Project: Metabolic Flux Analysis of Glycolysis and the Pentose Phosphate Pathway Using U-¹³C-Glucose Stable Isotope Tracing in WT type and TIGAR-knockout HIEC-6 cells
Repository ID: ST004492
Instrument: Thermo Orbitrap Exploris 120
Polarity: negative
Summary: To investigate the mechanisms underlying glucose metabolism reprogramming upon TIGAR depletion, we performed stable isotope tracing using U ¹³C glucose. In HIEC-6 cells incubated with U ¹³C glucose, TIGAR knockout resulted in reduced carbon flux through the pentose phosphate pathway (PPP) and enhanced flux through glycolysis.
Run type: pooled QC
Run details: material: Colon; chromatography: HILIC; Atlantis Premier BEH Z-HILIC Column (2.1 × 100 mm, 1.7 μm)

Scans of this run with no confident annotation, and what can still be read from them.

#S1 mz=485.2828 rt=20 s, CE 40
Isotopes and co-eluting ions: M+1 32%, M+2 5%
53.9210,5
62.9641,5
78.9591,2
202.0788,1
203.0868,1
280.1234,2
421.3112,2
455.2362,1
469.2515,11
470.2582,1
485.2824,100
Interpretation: Best ion formula, uncertain: C29H42O4P-. Class: Organic phosphoric acids and derivatives.
Peaks:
78.9591 O3P-
280.1234 C15H21O3P-•
455.2362 C27H36O4P- loss of C2H6
469.2515 C28H38O4P- loss of CH4
485.2824 C29H42O4P- (precursor)

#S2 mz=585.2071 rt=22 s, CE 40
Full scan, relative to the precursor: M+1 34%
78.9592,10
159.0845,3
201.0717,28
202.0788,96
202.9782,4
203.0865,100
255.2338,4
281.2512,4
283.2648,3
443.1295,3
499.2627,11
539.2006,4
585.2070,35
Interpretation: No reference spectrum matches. Tentative formulas, best first: C22H38N2O14P- 0.14.

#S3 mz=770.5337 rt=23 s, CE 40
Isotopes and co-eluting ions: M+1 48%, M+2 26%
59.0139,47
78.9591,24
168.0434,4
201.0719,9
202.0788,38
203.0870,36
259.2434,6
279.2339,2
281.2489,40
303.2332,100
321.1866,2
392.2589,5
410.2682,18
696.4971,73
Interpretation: Best ion formula, uncertain: C42H77NO9P-. Class: Glycerophospholipids.
Peaks:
59.0139 C2H3O2-
78.9591 O3P-
168.0434 C4H11NO4P-
259.2434 C19H31-
281.2489 C18H33O2-
303.2332 C20H31O2-
392.2589 C26H34NO2-
410.2682 C19H41NO6P-
696.4971 C39H71NO7P- loss of C3H6O2
